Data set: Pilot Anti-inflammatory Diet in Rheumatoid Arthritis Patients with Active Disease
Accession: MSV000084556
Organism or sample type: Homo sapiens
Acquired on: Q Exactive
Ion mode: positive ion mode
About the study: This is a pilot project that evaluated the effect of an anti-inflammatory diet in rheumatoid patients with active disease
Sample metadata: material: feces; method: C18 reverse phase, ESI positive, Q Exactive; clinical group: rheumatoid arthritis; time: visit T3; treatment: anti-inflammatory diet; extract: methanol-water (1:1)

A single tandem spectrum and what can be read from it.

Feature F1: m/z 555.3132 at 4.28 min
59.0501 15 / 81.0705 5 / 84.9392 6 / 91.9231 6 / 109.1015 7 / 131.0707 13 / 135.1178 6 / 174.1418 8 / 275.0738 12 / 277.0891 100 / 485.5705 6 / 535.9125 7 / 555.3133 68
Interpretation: C27H48NaO10+; most likely C27H48O10 as [M+Na]+. No structure assigned. A better scan would help confirm this. Confidence 0.72.
Peak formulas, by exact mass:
59.0501 = C3H7O+
81.0705 = C6H9+
109.1015 = C8H13+
131.0707 = C6H11O3+
135.1178 = C10H15+
275.0738 = C9H16NaO8+
277.0891 = C9H18NaO8+
555.3133 = precursor
